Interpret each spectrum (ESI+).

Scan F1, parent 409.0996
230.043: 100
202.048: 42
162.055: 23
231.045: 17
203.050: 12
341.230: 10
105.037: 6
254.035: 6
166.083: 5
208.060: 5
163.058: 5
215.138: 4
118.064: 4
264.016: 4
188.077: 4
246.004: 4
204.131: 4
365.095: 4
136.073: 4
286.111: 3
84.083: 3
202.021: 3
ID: Ranked ion formulas (unconfirmed): C19H19F2N2O4S+ 0.15. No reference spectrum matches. RT 94 s.

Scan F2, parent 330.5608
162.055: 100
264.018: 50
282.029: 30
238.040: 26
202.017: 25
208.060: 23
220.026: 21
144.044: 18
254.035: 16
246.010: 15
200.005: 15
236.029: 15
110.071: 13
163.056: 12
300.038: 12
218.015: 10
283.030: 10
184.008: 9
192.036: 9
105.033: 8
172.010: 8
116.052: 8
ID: No formula scored well. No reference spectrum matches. RT 94 s.

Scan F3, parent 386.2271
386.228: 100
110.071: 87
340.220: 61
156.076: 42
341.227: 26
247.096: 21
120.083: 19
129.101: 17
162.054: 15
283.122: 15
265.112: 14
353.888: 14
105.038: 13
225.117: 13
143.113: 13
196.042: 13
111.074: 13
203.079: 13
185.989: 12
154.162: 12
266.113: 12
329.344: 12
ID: Mass differences fit CH2O2 to 340.220. No formula scored well. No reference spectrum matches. RT 109 s.

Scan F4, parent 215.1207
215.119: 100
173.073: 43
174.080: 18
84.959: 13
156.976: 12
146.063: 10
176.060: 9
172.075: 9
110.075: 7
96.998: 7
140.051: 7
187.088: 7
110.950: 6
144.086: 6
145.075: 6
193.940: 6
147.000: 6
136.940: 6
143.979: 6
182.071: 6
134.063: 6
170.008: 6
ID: Mass differences fit C3H6 to 173.073. No formula scored well. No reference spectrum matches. RT 135 s.

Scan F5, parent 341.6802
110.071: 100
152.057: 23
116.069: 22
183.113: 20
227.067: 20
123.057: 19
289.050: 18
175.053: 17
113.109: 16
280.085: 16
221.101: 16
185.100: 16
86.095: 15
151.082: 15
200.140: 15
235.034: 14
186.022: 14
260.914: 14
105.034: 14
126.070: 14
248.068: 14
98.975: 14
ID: No formula scored well. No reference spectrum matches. RT 140 s.

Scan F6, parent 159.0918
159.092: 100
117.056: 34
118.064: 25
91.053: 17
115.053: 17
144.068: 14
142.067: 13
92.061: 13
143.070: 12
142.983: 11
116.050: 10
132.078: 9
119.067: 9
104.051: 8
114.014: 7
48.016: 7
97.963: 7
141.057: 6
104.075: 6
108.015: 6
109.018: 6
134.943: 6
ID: Ion formula C10H11N2+; adduct and structure open. RT 141 s.

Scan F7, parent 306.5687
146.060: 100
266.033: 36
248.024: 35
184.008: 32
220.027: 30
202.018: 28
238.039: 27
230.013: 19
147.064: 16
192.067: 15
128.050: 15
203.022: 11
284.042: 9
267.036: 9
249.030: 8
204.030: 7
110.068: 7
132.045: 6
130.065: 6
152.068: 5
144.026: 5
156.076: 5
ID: No formula scored well. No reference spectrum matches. RT 148 s.

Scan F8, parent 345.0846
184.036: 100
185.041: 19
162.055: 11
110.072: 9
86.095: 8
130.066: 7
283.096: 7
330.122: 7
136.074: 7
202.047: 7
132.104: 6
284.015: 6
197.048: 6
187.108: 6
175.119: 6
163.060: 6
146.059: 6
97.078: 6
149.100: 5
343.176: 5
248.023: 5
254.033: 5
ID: Fragments with one fitting formula: 130.066 C9H8N+. Ranked ion formulas (unconfirmed): C13H18N2O7P+ 0.15. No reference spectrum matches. RT 154 s.

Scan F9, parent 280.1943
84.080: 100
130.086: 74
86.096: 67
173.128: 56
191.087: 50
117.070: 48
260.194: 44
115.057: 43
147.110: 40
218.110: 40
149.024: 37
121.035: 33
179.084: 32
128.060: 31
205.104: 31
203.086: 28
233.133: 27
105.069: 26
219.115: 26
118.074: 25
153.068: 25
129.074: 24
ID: Fragments with one fitting formula: 86.096 C5H12N+. Possible markers: 86.096 (leucine or isoleucine immonium). No formula scored well. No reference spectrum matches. RT 163 s.

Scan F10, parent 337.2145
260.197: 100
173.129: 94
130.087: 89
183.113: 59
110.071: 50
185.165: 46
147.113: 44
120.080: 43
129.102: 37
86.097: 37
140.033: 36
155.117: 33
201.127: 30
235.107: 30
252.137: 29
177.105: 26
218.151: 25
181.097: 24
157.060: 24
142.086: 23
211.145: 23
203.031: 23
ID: Fragments with one fitting formula: 130.087 C6H12NO2+, 120.080 C8H10N+, 86.097 C5H12N+. Possible markers: 120.080 (phenylalanine immonium), 86.097 (leucine or isoleucine immonium). No formula scored well. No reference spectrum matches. RT 163 s.

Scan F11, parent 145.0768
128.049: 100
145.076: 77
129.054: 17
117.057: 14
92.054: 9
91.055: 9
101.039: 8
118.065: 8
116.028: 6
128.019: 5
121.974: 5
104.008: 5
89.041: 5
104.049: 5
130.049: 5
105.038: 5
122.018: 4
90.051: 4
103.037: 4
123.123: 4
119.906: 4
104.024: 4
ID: Likely formula C9H8N2 ([M+H]+, ion C9H9N2+). This scan alone may not settle the call. Estimated probability 0.91. RT 169 s.
Possible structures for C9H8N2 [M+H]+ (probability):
  4-Aminoquinoline, Nc1ccnc2ccccc12: 0.23
  8-Aminoquinoline, Nc1cccc2cccnc12: 0.13
  2-aminoquinoline, Nc1ccc2ccccc2n1: 0.12
  3-Aminoquinoline, Nc1cnc2ccccc2c1: 0.09
  5-aminoisoquinoline, Nc1cccc2cnccc12: 0.05
  none of these: 0.38
Peaks:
  91.055 C7H7+
  101.039 C8H5+
  104.049 C7H6N+
  118.065 C8H8N+
  128.049 C9H6N+
  145.076 C9H9N2+ (precursor)

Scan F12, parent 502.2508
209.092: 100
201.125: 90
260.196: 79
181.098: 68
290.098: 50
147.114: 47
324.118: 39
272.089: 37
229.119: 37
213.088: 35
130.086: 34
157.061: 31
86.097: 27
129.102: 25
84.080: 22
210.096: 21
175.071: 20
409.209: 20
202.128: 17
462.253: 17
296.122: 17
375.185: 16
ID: Fragments with one fitting formula: 86.097 C5H12N+, 84.080 C5H10N+. Possible markers: 86.097 (leucine or isoleucine immonium), 84.080 (lysine or pipecolate immonium). No formula scored well. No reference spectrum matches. RT 170 s.

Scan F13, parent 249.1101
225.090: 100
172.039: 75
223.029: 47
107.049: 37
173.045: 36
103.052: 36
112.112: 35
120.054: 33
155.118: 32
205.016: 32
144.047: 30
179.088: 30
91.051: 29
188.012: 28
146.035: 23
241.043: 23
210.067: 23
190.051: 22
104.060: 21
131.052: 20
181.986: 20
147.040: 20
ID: Mass differences fit C6H10O4 to 103.052. Fragments with one fitting formula: 112.112 C7H14N+. No formula scored well. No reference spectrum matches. RT 172 s.

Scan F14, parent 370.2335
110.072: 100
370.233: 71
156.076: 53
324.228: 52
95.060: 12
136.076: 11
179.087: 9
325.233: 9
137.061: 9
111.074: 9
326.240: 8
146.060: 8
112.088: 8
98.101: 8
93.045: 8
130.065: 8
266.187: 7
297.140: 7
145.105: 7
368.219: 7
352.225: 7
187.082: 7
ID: Ion formula C18H32N3O5+; adduct and structure open. This scan alone may not settle the call. Estimated probability 0.93. RT 173 s.
Peaks:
  93.045 C5H5N2+
  95.060 C5H7N2+
  110.072 C5H8N3+
  112.088 C5H10N3+
  130.065 C9H8N+
  136.076 C8H10NO+
  137.061 C8H9O2+
  146.060 C9H8NO+
  156.076 C6H10N3O2+
  179.087 C14H11+
  266.187 C14H24N3O2+
  324.228 C17H30N3O3+
  352.225 C18H30N3O4+
  370.233 C18H32N3O5+ (precursor)

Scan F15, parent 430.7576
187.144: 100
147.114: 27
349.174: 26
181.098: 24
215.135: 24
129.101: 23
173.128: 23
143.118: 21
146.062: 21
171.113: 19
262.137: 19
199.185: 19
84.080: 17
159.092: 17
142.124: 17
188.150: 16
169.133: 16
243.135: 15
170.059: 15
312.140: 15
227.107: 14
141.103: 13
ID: Fragments with one fitting formula: 142.124 C8H16NO+, 141.103 C7H13N2O+, 84.080 C5H10N+. Possible markers: 84.080 (lysine or pipecolate immonium). No formula scored well. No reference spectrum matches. RT 174 s.

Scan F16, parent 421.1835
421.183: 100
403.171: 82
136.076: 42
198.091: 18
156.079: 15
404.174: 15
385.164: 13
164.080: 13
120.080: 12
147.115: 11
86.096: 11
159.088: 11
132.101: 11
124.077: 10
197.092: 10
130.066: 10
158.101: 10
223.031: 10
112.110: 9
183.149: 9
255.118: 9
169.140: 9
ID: Mass differences fit H2O to 403.171, 2 H2O to 385.164. Fragments with one fitting formula: 130.066 C9H8N+, 86.096 C5H12N+. Ranked ion formulas (unconfirmed): C17H29N2O10+ 0.26. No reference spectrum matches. RT 177 s.

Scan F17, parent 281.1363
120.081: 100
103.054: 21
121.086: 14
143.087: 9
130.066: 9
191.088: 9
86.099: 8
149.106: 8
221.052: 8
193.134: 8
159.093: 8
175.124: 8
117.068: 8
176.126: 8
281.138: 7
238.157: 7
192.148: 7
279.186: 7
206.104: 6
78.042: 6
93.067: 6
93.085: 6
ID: Fragments with one fitting formula: 143.087 C11H11+, 130.066 C9H8N+, 120.081 C8H10N+. Possible markers: 120.081 (phenylalanine immonium). No formula scored well. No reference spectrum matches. RT 181 s.

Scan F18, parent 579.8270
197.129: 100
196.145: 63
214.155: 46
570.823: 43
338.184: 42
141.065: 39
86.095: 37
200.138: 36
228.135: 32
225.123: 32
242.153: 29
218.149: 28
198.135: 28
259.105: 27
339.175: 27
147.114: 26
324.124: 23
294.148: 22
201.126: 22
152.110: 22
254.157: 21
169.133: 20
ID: Fragments with one fitting formula: 86.095 C5H12N+. Possible markers: 86.095 (leucine or isoleucine immonium). No formula scored well. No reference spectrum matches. RT 183 s.

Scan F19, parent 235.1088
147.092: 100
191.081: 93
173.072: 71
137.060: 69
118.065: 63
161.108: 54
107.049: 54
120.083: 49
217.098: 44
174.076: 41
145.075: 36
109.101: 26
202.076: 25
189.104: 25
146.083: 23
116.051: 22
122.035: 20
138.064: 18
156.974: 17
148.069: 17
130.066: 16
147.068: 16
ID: Likely formula C12H14N2O3 ([M+H]+, ion C12H15N2O3+). This scan alone may not settle the call. Estimated probability 0.84. RT 192 s.
Possible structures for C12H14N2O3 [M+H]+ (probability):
  4-(2-hydroxyethyl)-6,7-dimethyl-1H-quinoxaline-2,3-dione, Cc1cc2[nH]c(=O)c(=O)n(CCO)c2cc1C: 0.41
  6-methyl-4-morpholin-4-yl-1H-furo[3,4-c]pyridin-3-one, Cc1cc2c(c(N3CCOCC3)n1)C(=O)OC2: 0.04
  none of these: 0.55
Peaks:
  107.049 C7H7O+
  109.101 C8H13+
  116.051 C8H6N+
  118.065 C8H8N+
  130.066 C9H8N+
  137.060 C8H9O2+
  147.092 C9H11N2+
  161.108 C10H13N2+
  173.072 C10H9N2O+
  189.104 C11H13N2O+
  191.081 C10H11N2O2+
  217.098 C12H13N2O2+

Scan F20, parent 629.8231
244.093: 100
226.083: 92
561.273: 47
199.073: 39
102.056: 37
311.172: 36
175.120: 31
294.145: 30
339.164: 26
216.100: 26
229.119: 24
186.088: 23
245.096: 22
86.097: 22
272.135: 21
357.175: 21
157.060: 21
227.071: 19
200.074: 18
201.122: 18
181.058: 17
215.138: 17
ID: Fragments with one fitting formula: 86.097 C5H12N+. Possible markers: 86.097 (leucine or isoleucine immonium). No formula scored well. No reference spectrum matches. RT 194 s.

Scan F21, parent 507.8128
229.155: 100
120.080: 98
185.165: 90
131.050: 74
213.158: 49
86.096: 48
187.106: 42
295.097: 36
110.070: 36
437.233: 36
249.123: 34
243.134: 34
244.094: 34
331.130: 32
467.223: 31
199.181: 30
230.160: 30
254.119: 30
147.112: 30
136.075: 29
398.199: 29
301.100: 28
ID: Fragments with one fitting formula: 147.112 C6H15N2O2+, 86.096 C5H12N+. Possible markers: 86.096 (leucine or isoleucine immonium). No formula scored well. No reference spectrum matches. RT 200 s.

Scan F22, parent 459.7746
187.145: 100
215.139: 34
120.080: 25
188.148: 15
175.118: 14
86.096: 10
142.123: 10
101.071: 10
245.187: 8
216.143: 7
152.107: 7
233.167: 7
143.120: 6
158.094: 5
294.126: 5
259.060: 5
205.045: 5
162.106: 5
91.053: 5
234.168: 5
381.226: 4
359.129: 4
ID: Fragments with one fitting formula: 101.071 C4H9N2O+, 86.096 C5H12N+. No formula scored well. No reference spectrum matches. RT 214 s.

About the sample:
Sample origin: Mus musculus
Mass spectrometer: maXis
Method: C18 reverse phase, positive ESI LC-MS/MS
Treatment stage: Post-treatment
Time: day after treatment: d15
Treatment: drinking water only (control)
Material: feces
